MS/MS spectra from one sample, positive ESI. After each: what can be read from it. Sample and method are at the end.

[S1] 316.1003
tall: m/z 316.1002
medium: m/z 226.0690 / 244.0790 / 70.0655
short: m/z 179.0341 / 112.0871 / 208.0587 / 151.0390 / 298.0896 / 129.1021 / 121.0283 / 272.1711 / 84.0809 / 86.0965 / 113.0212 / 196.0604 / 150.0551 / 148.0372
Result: [M+Na]+ of C11H19NO8; probably N-Acetylmuramic Acid, CC(=O)NC1C(O)OC(CO)C(O)C1OC(C)C(=O)O or a near isomer. Confidence 0.81. tR 0.4 min.
Assigned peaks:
  316.1002: precursor
  298.0896: C11H17NNaO7+ (loss of H2O)
  244.0790: C8H15NNaO6+ (loss of C3H4O2)
  226.0690: C8H13NNaO5+ (loss of C3H6O3)
  208.0587: C8H11NNaO4+ (loss of C3H8O4)
  196.0604: C9H10NO4+ (loss of C2H9NaO4)
  179.0341: C9H7O4+ (loss of C2H12NNaO4)
  151.0390: C8H7O3+ (loss of C3H12NNaO5)
  150.0551: C8H8NO2+ (loss of C3H11NaO6)
  148.0372: C6H7NNaO2+ (loss of C5H12O6)
  121.0283: C7H5O2+ (loss of C4H14NNaO6)
  113.0212: C3H6NaO3+
  86.0965: C5H12N+
  84.0809: C5H10N+
  70.0655: C4H8N+
Possible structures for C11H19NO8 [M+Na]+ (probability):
  N-Acetylmuramic Acid, CC(=O)NC1C(O)OC(CO)C(O)C1OC(C)C(=O)O: 0.52
  CC(=O)NC1C(O)OC(CO)C(O)C1OC(=O)C(C)O: 0.03
  none of these: 0.45

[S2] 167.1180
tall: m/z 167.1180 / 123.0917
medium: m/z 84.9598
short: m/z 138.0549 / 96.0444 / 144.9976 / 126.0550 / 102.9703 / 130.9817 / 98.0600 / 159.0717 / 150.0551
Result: Composition C9H15N2O+; not identified further. A better scan would help confirm this. Confidence 0.97. tR 0.4 min.
Assigned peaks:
  167.1180: precursor
  123.0917: C7H11N2+ (loss of C2H4O)
  98.0600: C5H8NO+ (loss of C4H7N)
  96.0444: C5H6NO+ (loss of C4H9N)

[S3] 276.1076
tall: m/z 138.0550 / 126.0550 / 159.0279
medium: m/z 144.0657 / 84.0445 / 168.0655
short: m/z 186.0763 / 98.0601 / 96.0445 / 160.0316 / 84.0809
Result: Tentatively N-Acetylmuramic Acid, CC(=O)NC1C(O)OC(CO)C(O)C1OC(C)C(=O)O (C11H19NO8, [M+H-H2O]+). Likely class: Organooxygen compounds. Confidence 0.58. tR 0.4 min.
Assigned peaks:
  186.0763: C8H12NO4+ (loss of C3H6O3)
  168.0655: C8H10NO3+ (loss of C3H8O4)
  144.0657: C6H10NO3+ (loss of C5H8O4)
  138.0550: C7H8NO2+ (loss of C4H10O5)
  126.0550: C6H8NO2+ (loss of C5H10O5)
  98.0601: C5H8NO+ (loss of C6H10O6)
  96.0445: C5H6NO+ (loss of C6H12O6)
  84.0809: C5H10N+ (loss of C6H8O7)
  84.0445: C4H6NO+ (loss of C7H12O6)
Possible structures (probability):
  N-Acetylmuramic Acid, CC(=O)NC1C(O)OC(CO)C(O)C1OC(C)C(=O)O as [M+H-H2O]+: 0.58
  CC(O)=NC1C2OCC(O2)C(O)C1OC(C)C(=O)O as [M+H]+: 0.13
  none of these: 0.29

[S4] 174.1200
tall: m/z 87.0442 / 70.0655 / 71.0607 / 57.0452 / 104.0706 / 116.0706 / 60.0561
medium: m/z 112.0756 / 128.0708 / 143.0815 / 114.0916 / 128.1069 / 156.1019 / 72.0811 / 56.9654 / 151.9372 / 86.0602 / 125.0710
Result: Unassigned. tR 0.4 min.

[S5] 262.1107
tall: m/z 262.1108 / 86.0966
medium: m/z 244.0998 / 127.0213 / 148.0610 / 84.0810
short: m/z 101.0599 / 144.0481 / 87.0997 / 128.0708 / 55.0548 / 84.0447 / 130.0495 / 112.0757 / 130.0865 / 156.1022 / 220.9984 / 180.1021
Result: Tentative composition C11H20NO4S+. A better scan would help confirm this. Confidence 0.75. tR 0.4 min.
Assigned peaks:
  262.1108: precursor
  244.0998: C11H18NO3S+ (loss of H2O)
  180.1021: C10H14NO2+ (loss of CH6O2S)
  156.1022: C8H14NO2+ (loss of C3H6O2S)
  148.0610: C5H10NO4+ (loss of C6H10S)
  144.0481: C6H10NOS+ (loss of C5H10O3)
  130.0865: C6H12NO2+ (loss of C5H8O2S)
  130.0495: C5H8NO3+ (loss of C6H12OS)
  128.0708: C6H10NO2+ (loss of C5H10O2S)
  127.0213: C6H7OS+ (loss of C5H13NO3)
  112.0757: C6H10NO+ (loss of C5H10O3S)
  101.0599: C5H9O2+ (loss of C6H11NO2S)
  86.0966: C5H12N+ (loss of C6H8O4S)
  84.0810: C5H10N+ (loss of C6H10O4S)
  84.0447: C4H6NO+ (loss of C7H14O3S)
  55.0548: C4H7+

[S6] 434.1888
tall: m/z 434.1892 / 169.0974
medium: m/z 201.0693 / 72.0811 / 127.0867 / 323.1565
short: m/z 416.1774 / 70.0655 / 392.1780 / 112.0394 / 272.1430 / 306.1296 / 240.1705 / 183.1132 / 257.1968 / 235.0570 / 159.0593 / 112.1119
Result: Likely formula C17H31N5O4S2 ([M+H]+, ion C17H32N5O4S2+). Likely class: Carboxylic acids and derivatives. Confidence 0.87. tR 0.4 min.
Assigned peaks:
  434.1892: precursor
  416.1774: C17H30N5O3S2+ (loss of H2O)
  392.1780: C15H30N5O3S2+ (loss of C2H2O)
  323.1565: C12H27N4O2S2+ (loss of C5H5NO2)
  306.1296: C12H24N3O2S2+ (loss of C5H8N2O2)
  272.1430: C12H22N3O2S+ (loss of C5H10N2O2S)
  257.1968: C12H25N4O2+ (loss of C5H7NO2S2)
  240.1705: C12H22N3O2+ (loss of C5H10N2O2S2)
  183.1132: C9H15N2O2+
  169.0974: C8H13N2O2+
  159.0593: C6H11N2OS+
  127.0867: C6H11N2O+
  112.1119: C7H14N+
  112.0394: C5H6NO2+
  72.0811: C4H10N+
  70.0655: C4H8N+

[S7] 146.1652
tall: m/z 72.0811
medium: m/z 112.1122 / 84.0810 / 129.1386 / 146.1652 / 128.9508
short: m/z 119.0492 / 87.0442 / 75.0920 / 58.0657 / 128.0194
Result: Likely spermidine, NCCCCNCCCN (C7H19N3, [M+H]+). Likely class: Organonitrogen compounds. Confidence 0.90. tR 0.4 min.
Assigned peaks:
  146.1652: precursor
  129.1386: C7H17N2+ (loss of NH3)
  75.0920: C3H11N2+ (loss of C4H9N)
  72.0811: C4H10N+ (*CCCCN)
  58.0657: C3H8N+ (loss of C4H12N2)
Possible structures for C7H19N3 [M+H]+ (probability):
  spermidine, NCCCCNCCCN: 0.90
  none of these: 0.10

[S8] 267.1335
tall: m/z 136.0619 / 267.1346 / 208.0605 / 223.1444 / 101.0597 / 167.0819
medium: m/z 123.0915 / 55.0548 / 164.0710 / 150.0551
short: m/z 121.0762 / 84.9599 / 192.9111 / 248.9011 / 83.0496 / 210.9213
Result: Tentative composition C13H19N2O4+. Another ion of the same compound would help confirm this. Confidence 0.78. tR 0.4 min.
Assigned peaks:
  267.1346: precursor
  223.1444: C12H19N2O2+ (loss of CO2)
  208.0605: C10H10NO4+ (loss of C3H9N)
  167.0819: C8H11N2O2+ (loss of C5H8O2)
  164.0710: C9H10NO2+ (loss of C4H9NO2)
  150.0551: C8H8NO2+ (loss of C5H11NO2)
  123.0915: C7H11N2+ (loss of C6H8O4)
  121.0762: C7H9N2+ (loss of C6H10O4)
  101.0597: C5H9O2+ (loss of C8H10N2O2)
  83.0496: C5H7O+ (loss of C8H12N2O3)
  55.0548: C4H7+

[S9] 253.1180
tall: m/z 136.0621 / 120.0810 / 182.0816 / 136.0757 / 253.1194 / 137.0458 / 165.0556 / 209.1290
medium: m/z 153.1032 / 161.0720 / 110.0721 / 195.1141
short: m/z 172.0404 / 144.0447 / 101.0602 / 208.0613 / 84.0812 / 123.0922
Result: Likely formula C12H16N2O4 ([M+H]+, ion C12H17N2O4+). Confidence 0.88. tR 0.4 min.
Assigned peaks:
  253.1194: precursor
  209.1290: C11H17N2O2+ (loss of CO2)
  208.0613: C10H10NO4+ (loss of C2H7N)
  182.0816: C9H12NO3+ (loss of C3H5NO)
  172.0404: C10H6NO2+ (loss of C2H11NO2)
  165.0556: C9H9O3+ (loss of C3H8N2O)
  161.0720: C9H9N2O+ (loss of C3H8O3)
  153.1032: C8H13N2O+ (loss of C4H4O3)
  144.0447: C9H6NO+ (loss of C3H11NO3)
  136.0757: C8H10NO+ (loss of C4H7NO3)
  123.0922: C7H11N2+ (loss of C5H6O4)
  120.0810: C8H10N+ (loss of C4H7NO4)
  101.0602: C5H9O2+ (loss of C7H8N2O2)
  84.0812: C5H10N+ (loss of C7H7NO4)
Possible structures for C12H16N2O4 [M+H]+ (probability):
  CC(N)C(=O)NC(Cc1ccc(O)cc1)C(=O)O: 0.30
  H-Beta-Ala-Tyr-OH, NCCC(=O)NC(Cc1ccc(O)cc1)C(=O)O: 0.09
  CNCC(=O)NC(Cc1ccc(O)cc1)C(=O)O: 0.06
  none of these: 0.55

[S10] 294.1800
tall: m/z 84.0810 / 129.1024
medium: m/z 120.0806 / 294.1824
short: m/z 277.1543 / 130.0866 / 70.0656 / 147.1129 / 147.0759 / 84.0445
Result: [M+H]+ of C15H23N3O3; a weak lead is Lysylphenylalanine, NCCCCC(N)C(=O)NC(Cc1ccccc1)C(=O)O or something close to it. Likely class: Carboxylic acids and derivatives. Confidence 0.58. tR 0.4 min.
Assigned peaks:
  294.1824: precursor
  277.1543: C15H21N2O3+ (loss of NH3)
  147.1129: C6H15N2O2+ (loss of C9H9NO)
  147.0759: C5H11N2O3+ (loss of C10H13N)
  130.0866: C6H12NO2+ (loss of C9H12N2O)
  129.1024: C6H13N2O+ (loss of C9H11NO2)
  120.0806: C8H10N+ (loss of C7H14N2O3)
  84.0810: C5H10N+
  84.0445: C4H6NO+
  70.0656: C4H8N+
Possible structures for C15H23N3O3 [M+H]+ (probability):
  Lysylphenylalanine, NCCCCC(N)C(=O)NC(Cc1ccccc1)C(=O)O: 0.58
  phenylalanyllysine, NCCCCC(NC(=O)C(N)Cc1ccccc1)C(=O)O: 0.06
  none of these: 0.36

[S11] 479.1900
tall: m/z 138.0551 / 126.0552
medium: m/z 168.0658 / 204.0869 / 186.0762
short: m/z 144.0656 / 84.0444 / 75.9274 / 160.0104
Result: [M+H-H2O]+ of C19H32N2O13; probably (NAG)(NAM)-None, CC(=O)NC1C(OC2C(CO)OC(O)C(NC(C)=O)C2OC(C)C(=O)O)OC(CO)C(O)C1O or a near isomer. Likely class: Organooxygen compounds. Confidence 0.82. tR 0.4 min.
Assigned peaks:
  204.0869: C8H14NO5+
  186.0762: C8H12NO4+
  168.0658: C8H10NO3+
  144.0656: C6H10NO3+
  138.0551: C7H8NO2+
  126.0552: C6H8NO2+
  84.0444: C4H6NO+
Possible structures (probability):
  (NAG)(NAM)-None, CC(=O)NC1C(OC2C(CO)OC(O)C(NC(C)=O)C2OC(C)C(=O)O)OC(CO)C(O)C1O as [M+H-H2O]+: 0.48
  (NAG)(anNAM)-None, CC(=O)NC1C(OC2C3COC(O3)C(NC(C)=O)C2OC(C)C(=O)O)OC(CO)C(O)C1O as [M+H]+: 0.07
  beta-MurNAc-(1->4)-GlcpNAc, CC(=O)NC1C(O)OC(CO)C(OC2OC(CO)C(O)C(OC(C)C(=O)O)C2NC(C)=O)C1O as [M+H-H2O]+: 0.07
  CC(=O)NC1C(OC(=O)C(C)OC2C(O)C(CO)OC(O)C2NC(C)=O)OC(CO)C(O)C1O as [M+H-H2O]+: 0.03
  none of these: 0.35

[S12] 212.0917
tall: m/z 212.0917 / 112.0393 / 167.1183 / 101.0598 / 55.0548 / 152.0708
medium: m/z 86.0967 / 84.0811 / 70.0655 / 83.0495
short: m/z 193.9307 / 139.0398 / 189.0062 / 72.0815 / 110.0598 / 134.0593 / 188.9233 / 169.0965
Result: Likely formula C10H13NO4 ([M+H]+, ion C10H14NO4+). Confidence 0.81. tR 0.4 min.
Assigned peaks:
  212.0917: precursor
  152.0708: C8H10NO2+ (loss of C2H4O2)
  139.0398: C7H7O3+ (loss of C3H7NO)
  134.0593: C8H8NO+ (loss of C2H6O3)
  112.0393: C5H6NO2+ (loss of C5H8O2)
  110.0598: C6H8NO+ (loss of C4H6O3)
  101.0598: C5H9O2+ (loss of C5H5NO2)
  84.0811: C5H10N+ (loss of C5H4O4)
  83.0495: C5H7O+ (loss of C5H7NO3)
  72.0815: C4H10N+ (loss of C6H4O4)
  70.0655: C4H8N+ (loss of C6H6O4)
  55.0548: C4H7+ (loss of C6H7NO4)

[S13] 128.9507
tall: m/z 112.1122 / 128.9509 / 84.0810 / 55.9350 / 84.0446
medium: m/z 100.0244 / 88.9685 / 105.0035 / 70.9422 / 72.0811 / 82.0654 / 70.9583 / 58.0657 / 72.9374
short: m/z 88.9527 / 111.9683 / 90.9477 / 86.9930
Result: No annotation. tR 0.4 min.

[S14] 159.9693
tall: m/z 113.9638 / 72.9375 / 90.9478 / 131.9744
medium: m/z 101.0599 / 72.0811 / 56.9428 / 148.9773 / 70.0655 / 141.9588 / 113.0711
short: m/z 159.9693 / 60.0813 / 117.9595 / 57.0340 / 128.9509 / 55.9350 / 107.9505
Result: Likely inorganic or metal-containing ion. Confidence 0.80. tR 0.5 min.

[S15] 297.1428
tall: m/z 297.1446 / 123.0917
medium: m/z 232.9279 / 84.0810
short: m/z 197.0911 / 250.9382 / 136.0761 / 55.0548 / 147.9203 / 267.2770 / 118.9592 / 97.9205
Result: Small ions: 123.0917 C7H11N2+, 84.0810 C5H10N+, 55.0548 C4H7+. Possible markers: 84.0810 (lysine or pipecolate immonium). tR 0.5 min.

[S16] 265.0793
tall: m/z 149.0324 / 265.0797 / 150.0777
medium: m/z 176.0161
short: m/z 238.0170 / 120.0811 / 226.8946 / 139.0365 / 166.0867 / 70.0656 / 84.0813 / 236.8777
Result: Likely Thymidine, Cc1cn(C2CC(O)C(CO)O2)c(=O)[nH]c1=O (C10H14N2O5, [M+Na]+). Likely class: Pyrimidine nucleosides. Confidence 0.79. tR 0.5 min.
Assigned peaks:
  265.0797: precursor
  166.0867: C9H12NO2+ (loss of CH2NNaO3)
  149.0324: C5H6N2NaO2+ (loss of C5H8O3)
  139.0365: C5H8NaO3+ (loss of C5H6N2O2)
  120.0811: C8H10N+ (loss of C2H4NNaO5)
  84.0813: C5H10N+ (loss of C5H4NNaO5)
  70.0656: C4H8N+ (loss of C6H6NNaO5)
Possible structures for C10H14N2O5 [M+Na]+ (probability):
  Thymidine, Cc1cn(C2CC(O)C(CO)O2)c(=O)[nH]c1=O: 0.79
  none of these: 0.21

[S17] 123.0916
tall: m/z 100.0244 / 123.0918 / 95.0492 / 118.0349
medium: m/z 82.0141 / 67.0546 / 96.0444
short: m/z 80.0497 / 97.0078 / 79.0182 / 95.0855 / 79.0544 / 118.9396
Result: Tentative composition C7H11N2+. A better scan would help confirm this. tR 0.5 min.

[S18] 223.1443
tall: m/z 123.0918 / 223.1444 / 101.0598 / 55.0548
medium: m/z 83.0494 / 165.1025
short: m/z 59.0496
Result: Tentative composition C12H19N2O2+. Confidence 0.84. tR 0.5 min.
Assigned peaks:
  223.1444: precursor
  165.1025: C9H13N2O+ (loss of C3H6O)
  123.0918: C7H11N2+ (loss of C5H8O2)
  101.0598: C5H9O2+ (loss of C7H10N2)
  83.0494: C5H7O+ (loss of C7H12N2O)
  59.0496: C3H7O+ (loss of C9H12N2O)
  55.0548: C4H7+ (loss of C8H12N2O2)

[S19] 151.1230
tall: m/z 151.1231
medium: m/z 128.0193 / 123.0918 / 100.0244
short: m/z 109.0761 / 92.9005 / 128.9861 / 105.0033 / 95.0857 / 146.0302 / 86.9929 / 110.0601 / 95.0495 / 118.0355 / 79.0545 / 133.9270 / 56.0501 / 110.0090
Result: Composition C9H15N2+; not identified further. A better scan would help confirm this. tR 0.5 min.

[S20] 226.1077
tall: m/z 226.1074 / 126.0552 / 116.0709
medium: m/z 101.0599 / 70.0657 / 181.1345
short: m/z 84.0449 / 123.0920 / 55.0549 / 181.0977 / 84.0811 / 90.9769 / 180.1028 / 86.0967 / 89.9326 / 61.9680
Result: Likely formula C11H15NO4 ([M+H]+, ion C11H16NO4+). Confidence 0.87. tR 0.5 min.
Assigned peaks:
  226.1074: precursor
  180.1028: C10H14NO2+ (loss of CH2O2)
  126.0552: C6H8NO2+ (loss of C5H8O2)
  116.0709: C5H10NO2+ (loss of C6H6O2)
  101.0599: C5H9O2+ (loss of C6H7NO2)
  86.0967: C5H12N+ (loss of C6H4O4)
  84.0811: C5H10N+ (loss of C6H6O4)
  84.0449: C4H6NO+ (loss of C7H10O3)
  70.0657: C4H8N+ (loss of C7H8O4)
  55.0549: C4H7+ (loss of C7H9NO4)
Possible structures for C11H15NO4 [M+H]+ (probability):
  5-(3-hydroxy-2-methyl-4-oxo-1-pyridinyl)pentanoic acid, Cc1c(O)c(=O)ccn1CCCCC(=O)O: 0.09
  Cc1cc(O)cc(=O)n1CCCCC(=O)O (in silico): 0.05
  none of these: 0.86

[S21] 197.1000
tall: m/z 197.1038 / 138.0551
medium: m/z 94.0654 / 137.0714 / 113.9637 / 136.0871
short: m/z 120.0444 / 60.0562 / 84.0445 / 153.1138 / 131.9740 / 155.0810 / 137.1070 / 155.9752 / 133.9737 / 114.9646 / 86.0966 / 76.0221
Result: Small ions: 136.0871 C7H10N3+, 84.0445 C4H6NO+. Possible markers: 84.0445 (glutamate or glutamine fragment). tR 0.5 min.

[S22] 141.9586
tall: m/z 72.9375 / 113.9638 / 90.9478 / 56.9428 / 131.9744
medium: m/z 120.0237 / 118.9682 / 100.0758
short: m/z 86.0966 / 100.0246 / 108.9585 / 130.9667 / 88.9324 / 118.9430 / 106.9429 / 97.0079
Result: Likely inorganic or metal-containing ion. Confidence 0.80. tR 0.5 min.

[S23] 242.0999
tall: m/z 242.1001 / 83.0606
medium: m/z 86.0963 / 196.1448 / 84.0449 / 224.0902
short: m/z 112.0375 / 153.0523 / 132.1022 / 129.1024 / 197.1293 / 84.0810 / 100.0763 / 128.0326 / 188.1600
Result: Composition C9H17NNaO5+; not identified further. tR 0.5 min.

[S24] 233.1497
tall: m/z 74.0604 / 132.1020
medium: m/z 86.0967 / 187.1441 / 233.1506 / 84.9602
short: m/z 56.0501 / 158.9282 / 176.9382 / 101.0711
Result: Likely formula C10H20N2O4 ([M+H]+, ion C10H21N2O4+). Likely class: Carboxylic acids and derivatives. Confidence 0.97. tR 0.5 min.
Assigned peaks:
  233.1506: precursor
  187.1441: C9H19N2O2+ (loss of CH2O2)
  132.1020: C6H14NO2+ (loss of C4H7NO2)
  101.0711: C4H9N2O+ (loss of C6H12O3)
  86.0967: C5H12N+ (loss of C5H9NO4)
  74.0604: C3H8NO+ (loss of C7H13NO3)
  56.0501: C3H6N+ (loss of C7H15NO4)
Possible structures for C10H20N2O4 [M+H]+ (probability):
  Threonylleucine, CC(C)CC(NC(=O)C(N)C(C)O)C(=O)O: 0.30
  Thr-Ile, CCC(C)C(NC(=O)C(N)C(C)O)C(=O)O: 0.10
  none of these: 0.60

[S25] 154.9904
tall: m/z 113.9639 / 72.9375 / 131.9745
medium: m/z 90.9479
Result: Likely inorganic or metal-containing ion. Confidence 0.80. tR 0.6 min.

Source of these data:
Organism or sample type: Rattus norvegicus
MS platform: Q Exactive
Preparation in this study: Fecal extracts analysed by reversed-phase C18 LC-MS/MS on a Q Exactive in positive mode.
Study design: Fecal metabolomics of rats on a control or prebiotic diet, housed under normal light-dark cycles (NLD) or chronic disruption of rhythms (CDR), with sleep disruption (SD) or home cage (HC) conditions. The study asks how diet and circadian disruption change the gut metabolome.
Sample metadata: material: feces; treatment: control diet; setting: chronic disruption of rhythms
Study: ONR Primary - Rat - fecal
